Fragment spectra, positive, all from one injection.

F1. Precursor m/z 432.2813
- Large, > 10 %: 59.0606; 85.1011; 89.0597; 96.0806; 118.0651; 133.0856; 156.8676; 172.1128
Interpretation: By mass alone: 172.1128 C12H14N+, 118.0651 C8H8N+, 96.0806 C6H10N+, 89.0597 C4H9O2+, 85.1011 C6H13+, 59.0606 C2H7N2+. Commonly read as 89.0597 (polyethylene glycol unit), though other structures fit. No confident formula. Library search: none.

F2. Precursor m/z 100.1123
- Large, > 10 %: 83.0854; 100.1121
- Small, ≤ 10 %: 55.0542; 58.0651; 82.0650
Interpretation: Ion C6H14N+, likely [M+H]+ of C6H13N; structure open. (p = 0.89).
Peaks: 55.0542: C4H7+; 58.0651: C3H8N+; 83.0854: C6H11+; 100.1121: C6H14N+ (precursor)
Candidates for C6H13N [M+H]+, with the chance of each: 42% Cyclohexylamine, NC1CCCCC1; 5% CC1CCCCN1; 53% something else

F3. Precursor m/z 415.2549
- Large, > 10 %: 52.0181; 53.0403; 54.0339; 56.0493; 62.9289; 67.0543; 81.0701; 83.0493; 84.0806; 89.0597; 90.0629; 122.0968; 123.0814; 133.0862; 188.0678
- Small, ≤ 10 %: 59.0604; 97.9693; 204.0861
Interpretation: By mass alone: 133.0862 C6H13O3+, 122.0968 C8H12N+, 89.0597 C4H9O2+, 84.0806 C5H10N+, 83.0493 C5H7O+, 81.0701 C6H9+, 67.0543 C5H7+, 59.0604 C2H7N2+, 56.0493 C3H6N+, 54.0339 C3H4N+, 52.0181 C3H2N+. Commonly read as 133.0862 (polyethylene glycol unit), 89.0597 (polyethylene glycol unit), 84.0806 (lysine or pipecolate immonium), though other structures fit. No confident formula. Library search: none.

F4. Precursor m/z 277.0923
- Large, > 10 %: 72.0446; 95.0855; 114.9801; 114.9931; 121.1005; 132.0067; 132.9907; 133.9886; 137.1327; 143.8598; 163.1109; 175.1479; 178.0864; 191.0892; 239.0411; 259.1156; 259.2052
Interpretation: By mass alone: 121.1005 C9H13+, 72.0446 C3H6NO+. No confident formula. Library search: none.

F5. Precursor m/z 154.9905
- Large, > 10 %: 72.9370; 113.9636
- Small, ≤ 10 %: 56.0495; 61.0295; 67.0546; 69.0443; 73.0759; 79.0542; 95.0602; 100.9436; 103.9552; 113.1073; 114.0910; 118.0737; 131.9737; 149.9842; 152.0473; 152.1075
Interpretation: No confident formula. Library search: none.

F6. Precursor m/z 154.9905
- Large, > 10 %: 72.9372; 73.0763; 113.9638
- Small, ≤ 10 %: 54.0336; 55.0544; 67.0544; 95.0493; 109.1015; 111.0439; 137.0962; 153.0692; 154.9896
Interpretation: No confident formula. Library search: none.

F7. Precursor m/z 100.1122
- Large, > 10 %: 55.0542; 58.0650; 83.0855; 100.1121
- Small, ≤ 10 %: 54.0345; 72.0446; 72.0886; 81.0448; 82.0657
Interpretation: Likely Cyclohexylamine, NC1CCCCC1 (C6H13N, [M+H]+). Class: Organonitrogen compounds. (p = 0.75).
Peaks: 55.0542: C4H7+; 58.0650: C3H8N+; 83.0855: C6H11+; 100.1121: C6H14N+ (precursor)
Candidates for C6H13N [M+H]+, with the chance of each: 75% Cyclohexylamine, NC1CCCCC1; 25% something else

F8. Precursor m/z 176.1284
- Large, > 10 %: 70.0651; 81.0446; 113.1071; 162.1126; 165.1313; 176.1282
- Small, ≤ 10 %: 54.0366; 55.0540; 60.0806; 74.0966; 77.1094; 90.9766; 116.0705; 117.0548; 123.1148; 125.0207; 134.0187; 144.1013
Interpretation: Ion C8H18NO3+, likely [M+H]+ of C8H17NO3; structure open. (p = 0.82).
Peaks: 55.0540: C4H7+; 60.0806: C3H10N+; 70.0651: C4H8N+; 74.0966: C4H12N+; 116.0705: C5H10NO2+; 117.0548: C5H9O3+; 144.1013: C7H14NO2+; 162.1126: C7H16NO3+; 176.1282: C8H18NO3+ (precursor)

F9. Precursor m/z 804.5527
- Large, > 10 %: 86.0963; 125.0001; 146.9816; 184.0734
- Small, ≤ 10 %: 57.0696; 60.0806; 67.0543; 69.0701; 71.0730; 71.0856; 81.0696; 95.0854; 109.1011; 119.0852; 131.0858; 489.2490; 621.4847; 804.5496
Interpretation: Best ion formula, uncertain: C44H80NNaO8P+. Class: Glycerophospholipids. (p = 0.88).
Peaks: 57.0696: C4H9+; 60.0806: C3H10N+; 67.0543: C5H7+; 69.0701: C5H9+; 71.0856: C5H11+; 81.0696: C6H9+; 86.0963: C5H12N+; 95.0854: C7H11+; 109.1011: C8H13+; 119.0852: C9H11+; 131.0858: C10H11+; 146.9816: C2H5NaO4P+; 804.5496: C44H80NNaO8P+ (precursor)

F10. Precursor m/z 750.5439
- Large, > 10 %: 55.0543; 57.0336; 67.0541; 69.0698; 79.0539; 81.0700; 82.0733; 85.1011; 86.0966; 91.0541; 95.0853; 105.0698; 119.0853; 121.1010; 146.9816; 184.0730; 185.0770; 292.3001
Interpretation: By mass alone: 121.1010 C9H13+, 119.0853 C9H11+, 105.0698 C8H9+, 95.0853 C7H11+, 91.0541 C7H7+, 86.0966 C5H12N+, 85.1011 C6H13+, 81.0700 C6H9+, 79.0539 C6H7+, 69.0698 C5H9+, 67.0541 C5H7+, 57.0336 C3H5O+, 55.0543 C4H7+. Commonly read as 91.0541 (benzyl or tropylium), though other structures fit. No confident formula. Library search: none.

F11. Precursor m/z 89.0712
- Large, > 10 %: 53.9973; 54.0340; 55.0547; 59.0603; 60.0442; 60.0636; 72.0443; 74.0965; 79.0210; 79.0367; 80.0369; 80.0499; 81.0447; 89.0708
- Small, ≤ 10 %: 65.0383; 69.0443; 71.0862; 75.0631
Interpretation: Ion C3H9N2O+, likely [M+H]+ of C3H8N2O; structure open. (p = 0.87).
Peaks: 54.0340: C3H4N+; 59.0603: C2H7N2+; 60.0442: C2H6NO+; 72.0443: C3H6NO+; 89.0708: C3H9N2O+ (precursor)
Candidates for C3H8N2O [M+H]+, with the chance of each: 28% beta-alaninamide, NCCC(N)=O; 8% (3-aminoaziridin-2-yl)methanol, NC1NC1CO; 4% 2-methyloxirane-2,3-diamine, CC1(N)OC1N; 60% something else

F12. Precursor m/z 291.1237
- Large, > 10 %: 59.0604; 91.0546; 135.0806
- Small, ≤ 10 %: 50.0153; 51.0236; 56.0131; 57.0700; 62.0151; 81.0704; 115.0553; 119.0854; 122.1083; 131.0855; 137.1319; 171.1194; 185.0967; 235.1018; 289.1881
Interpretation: By mass alone: 135.0806 C9H11O+, 119.0854 C9H11+, 91.0546 C7H7+, 59.0604 C2H7N2+, 57.0700 C4H9+, 56.0131 C2H2NO+, 51.0236 C4H3+. Commonly read as 91.0546 (benzyl or tropylium), though other structures fit. No confident formula. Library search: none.

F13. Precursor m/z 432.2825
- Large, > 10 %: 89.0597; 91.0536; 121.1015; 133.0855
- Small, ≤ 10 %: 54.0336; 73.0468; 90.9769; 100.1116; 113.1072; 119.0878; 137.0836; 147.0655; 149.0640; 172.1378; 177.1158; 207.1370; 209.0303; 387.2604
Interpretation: By mass alone: 121.1015 C9H13+, 113.1072 C6H13N2+, 91.0536 C7H7+, 89.0597 C4H9O2+, 54.0336 C3H4N+. Commonly read as 89.0597 (polyethylene glycol unit), though other structures fit. No confident formula. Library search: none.

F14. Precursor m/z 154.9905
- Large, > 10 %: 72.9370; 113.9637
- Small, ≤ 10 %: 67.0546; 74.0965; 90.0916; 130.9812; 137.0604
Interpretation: Likely inorganic or metal-containing ion. (p = 0.80).

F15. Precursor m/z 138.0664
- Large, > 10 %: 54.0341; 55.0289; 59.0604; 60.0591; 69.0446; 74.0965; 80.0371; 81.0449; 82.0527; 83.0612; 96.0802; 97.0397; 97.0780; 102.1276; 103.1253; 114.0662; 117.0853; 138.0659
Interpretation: Ion formula C6H8N3O+; adduct and structure open.

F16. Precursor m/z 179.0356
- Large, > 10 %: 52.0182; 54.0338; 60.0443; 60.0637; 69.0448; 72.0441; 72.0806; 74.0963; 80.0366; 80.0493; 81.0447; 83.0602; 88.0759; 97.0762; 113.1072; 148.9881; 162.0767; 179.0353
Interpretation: By mass alone: 52.0182 C3H2N+. No confident formula. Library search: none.

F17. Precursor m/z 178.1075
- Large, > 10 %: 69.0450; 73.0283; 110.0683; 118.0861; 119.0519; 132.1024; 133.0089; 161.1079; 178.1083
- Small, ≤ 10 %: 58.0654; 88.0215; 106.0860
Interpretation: Ion C7H16NO4+, likely [M+H]+ of C7H15NO4; structure open.

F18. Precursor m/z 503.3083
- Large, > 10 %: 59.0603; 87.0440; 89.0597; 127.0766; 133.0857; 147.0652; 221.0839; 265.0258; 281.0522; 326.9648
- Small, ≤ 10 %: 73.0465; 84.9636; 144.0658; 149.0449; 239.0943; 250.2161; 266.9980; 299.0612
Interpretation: Likely undecaethylene glycol, OCCOCCOCCOCCOCCOCCOCCOCCOCCOCCOCCO (C22H46O12, [M+H]+). Class: Organooxygen compounds. (p = 0.78).
Peaks: 87.0440: C4H7O2+; 89.0597: C4H9O2+ (*CCOCCO); 133.0857: C6H13O3+ (*CCOCCOCCO); 147.0652: C6H11O4+; 149.0449: C5H9O5+
Candidates for C22H46O12 [M+H]+, with the chance of each: 78% undecaethylene glycol, OCCOCCOCCOCCOCCOCCOCCOCCOCCOCCOCCO; 22% something else

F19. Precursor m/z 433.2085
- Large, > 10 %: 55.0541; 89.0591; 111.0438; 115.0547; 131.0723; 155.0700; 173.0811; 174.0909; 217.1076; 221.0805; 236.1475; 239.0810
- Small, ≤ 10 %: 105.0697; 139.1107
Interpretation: By mass alone: 155.0700 C8H11O3+, 115.0547 C9H7+, 105.0697 C8H9+, 89.0591 C4H9O2+, 55.0541 C4H7+. Commonly read as 89.0591 (polyethylene glycol unit), though other structures fit. Tentative formulas, best first: C21H29N4O6+ 0.34. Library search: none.

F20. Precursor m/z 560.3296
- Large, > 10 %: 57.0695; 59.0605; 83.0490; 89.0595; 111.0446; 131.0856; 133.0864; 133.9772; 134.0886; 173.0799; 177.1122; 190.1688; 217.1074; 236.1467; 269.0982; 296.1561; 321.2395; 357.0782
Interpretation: By mass alone: 133.0864 C6H13O3+, 131.0856 C10H11+, 111.0446 C6H7O2+, 89.0595 C4H9O2+, 83.0490 C5H7O+, 59.0605 C2H7N2+, 57.0695 C4H9+. Commonly read as 133.0864 (polyethylene glycol unit), 89.0595 (polyethylene glycol unit), though other structures fit. No confident formula. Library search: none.

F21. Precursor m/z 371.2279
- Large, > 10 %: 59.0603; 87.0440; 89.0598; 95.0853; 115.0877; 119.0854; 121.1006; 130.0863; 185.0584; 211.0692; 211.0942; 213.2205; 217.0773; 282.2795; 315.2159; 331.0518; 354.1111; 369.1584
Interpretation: By mass alone: 130.0863 C6H12NO2+, 121.1006 C9H13+, 119.0854 C9H11+, 95.0853 C7H11+, 89.0598 C4H9O2+, 87.0440 C4H7O2+, 59.0603 C2H7N2+. Commonly read as 89.0598 (polyethylene glycol unit), though other structures fit. No confident formula. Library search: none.

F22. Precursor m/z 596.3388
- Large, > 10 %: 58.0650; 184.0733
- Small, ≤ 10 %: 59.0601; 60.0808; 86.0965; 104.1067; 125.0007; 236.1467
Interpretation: By mass alone: 86.0965 C5H12N+, 58.0650 C3H8N+. No confident formula. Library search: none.

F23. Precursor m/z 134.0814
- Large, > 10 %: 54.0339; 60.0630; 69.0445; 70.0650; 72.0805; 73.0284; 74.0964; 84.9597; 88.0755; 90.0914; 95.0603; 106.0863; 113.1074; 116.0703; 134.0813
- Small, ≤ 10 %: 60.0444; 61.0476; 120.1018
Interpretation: Ion C5H12NO3+, likely [M+H]+ of C5H11NO3; structure open. (p = 0.81).
Peaks: 54.0339: C3H4N+; 60.0444: C2H6NO+; 70.0650: C4H8N+; 72.0805: C4H10N+; 73.0284: C3H5O2+; 88.0755: C4H10NO+; 90.0914: C4H12NO+; 106.0863: C4H12NO2+; 116.0703: C5H10NO2+; 134.0813: C5H12NO3+ (precursor)
Candidates for C5H11NO3 [M+H]+, with the chance of each: 20% 2-[hydroxy(methyl)amino]butanoic acid, CCC(C(=O)O)N(C)O; 12% N-Lactoyl ethanolamine, CC(O)C(=O)NCCO; 7% 2-(2-aminoethoxy)ethyl formate, NCCOCCOC=O; 61% something else

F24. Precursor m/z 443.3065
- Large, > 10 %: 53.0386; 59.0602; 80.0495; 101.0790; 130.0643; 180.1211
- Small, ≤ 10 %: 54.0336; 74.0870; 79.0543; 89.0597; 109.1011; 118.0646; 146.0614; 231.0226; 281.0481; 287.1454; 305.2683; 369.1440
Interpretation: By mass alone: 118.0646 C8H8N+, 109.1011 C8H13+, 89.0597 C4H9O2+, 80.0495 C5H6N+, 59.0602 C2H7N2+, 54.0336 C3H4N+, 53.0386 C4H5+. No confident formula. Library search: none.

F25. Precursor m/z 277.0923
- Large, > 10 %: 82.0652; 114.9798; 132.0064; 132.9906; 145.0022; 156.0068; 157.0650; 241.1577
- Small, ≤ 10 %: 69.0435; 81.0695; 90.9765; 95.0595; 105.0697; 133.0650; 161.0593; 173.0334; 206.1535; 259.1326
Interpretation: By mass alone: 82.0652 C5H8N+, 81.0695 C6H9+. No confident formula. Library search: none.
